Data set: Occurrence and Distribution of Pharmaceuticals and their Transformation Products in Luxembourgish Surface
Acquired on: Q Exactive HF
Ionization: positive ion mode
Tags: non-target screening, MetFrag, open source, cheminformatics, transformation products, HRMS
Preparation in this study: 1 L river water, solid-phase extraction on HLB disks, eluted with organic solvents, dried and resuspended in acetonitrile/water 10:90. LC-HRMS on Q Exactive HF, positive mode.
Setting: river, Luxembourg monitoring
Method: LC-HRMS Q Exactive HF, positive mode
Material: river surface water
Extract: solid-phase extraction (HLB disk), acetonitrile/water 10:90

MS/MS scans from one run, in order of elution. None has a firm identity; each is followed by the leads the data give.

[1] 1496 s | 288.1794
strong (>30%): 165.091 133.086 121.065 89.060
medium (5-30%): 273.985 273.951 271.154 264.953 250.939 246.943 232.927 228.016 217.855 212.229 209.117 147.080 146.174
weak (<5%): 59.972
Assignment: Precursor loses NH3 to 271.154. Best ion formula, uncertain: C14H26NO5+. Another ion of the same compound would help confirm this.

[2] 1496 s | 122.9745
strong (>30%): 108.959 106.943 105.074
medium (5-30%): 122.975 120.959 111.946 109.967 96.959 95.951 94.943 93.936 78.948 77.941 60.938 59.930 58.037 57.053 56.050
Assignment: Reads as inorganic or metal-containing ion.

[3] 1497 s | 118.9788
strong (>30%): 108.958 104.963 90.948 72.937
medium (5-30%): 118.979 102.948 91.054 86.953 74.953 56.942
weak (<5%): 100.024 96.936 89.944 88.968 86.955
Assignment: Reads as inorganic or metal-containing ion.

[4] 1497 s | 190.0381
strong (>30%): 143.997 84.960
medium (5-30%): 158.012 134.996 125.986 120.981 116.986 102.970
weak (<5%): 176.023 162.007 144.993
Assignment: Probably not a sample metabolite as such: calcium adduct ion, CaC5H12NO4+.

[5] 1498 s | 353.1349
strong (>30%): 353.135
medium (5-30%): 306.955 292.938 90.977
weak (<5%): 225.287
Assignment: Best ion formula, uncertain: C16H26KO6+. Another ion of the same compound would help confirm this.

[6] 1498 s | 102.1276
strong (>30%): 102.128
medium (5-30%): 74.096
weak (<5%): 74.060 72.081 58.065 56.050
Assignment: Precursor loses C2H4 to 74.096. Likely Triethylamine, CCN(CC)CC (C6H15N, [M+H]+). Class: Organonitrogen compounds.
Candidates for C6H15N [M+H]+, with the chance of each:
  Triethylamine, CCN(CC)CC: 0.76
  not listed: 0.24

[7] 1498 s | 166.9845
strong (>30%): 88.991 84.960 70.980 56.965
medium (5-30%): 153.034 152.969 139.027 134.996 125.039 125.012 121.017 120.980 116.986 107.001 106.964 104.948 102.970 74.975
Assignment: Reads as inorganic or metal-containing ion.

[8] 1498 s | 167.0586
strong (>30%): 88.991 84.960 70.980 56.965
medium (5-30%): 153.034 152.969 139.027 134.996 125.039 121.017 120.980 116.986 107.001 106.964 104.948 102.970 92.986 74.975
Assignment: Reads as metal adduct ion.

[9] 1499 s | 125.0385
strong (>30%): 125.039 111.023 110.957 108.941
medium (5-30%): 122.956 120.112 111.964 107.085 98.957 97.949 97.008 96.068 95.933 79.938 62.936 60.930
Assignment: Precursor loses C2H4 to 97.008. No formula scored well. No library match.

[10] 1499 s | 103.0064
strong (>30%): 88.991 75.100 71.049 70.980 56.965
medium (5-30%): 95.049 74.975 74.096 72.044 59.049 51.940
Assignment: Probably not a sample metabolite as such: calcium adduct ion, CaC2H7O2+.

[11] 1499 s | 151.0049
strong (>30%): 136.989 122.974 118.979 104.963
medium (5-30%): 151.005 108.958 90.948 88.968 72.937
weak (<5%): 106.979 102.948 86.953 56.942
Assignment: Reads as inorganic or metal-containing ion.

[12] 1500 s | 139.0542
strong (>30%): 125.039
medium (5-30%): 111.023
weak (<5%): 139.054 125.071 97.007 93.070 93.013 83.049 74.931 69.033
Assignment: Precursor loses C2H4 to 111.023. Ranked ion formulas (unconfirmed): C11H7+ (score 0.93, explains 45%). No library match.

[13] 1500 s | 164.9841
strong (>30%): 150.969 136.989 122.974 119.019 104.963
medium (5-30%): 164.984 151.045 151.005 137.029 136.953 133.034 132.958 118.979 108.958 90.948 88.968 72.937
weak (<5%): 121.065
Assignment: Reads as inorganic or metal-containing ion.

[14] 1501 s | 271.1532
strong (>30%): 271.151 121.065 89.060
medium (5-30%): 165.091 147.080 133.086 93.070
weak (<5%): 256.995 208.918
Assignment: Low-mass fragments fit 133.086 C6H13O3+, 121.065 C8H9O+, 93.070 C7H9+, 89.060 C4H9O2+. Possible markers: 89.060 (polyethylene glycol unit). Ranked ion formulas (unconfirmed): C14H23O5+ (score 0.88, explains 87%). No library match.

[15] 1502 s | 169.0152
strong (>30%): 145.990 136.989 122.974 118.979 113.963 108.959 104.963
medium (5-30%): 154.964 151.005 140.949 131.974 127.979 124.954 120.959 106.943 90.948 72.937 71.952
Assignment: Reads as inorganic or metal-containing ion.
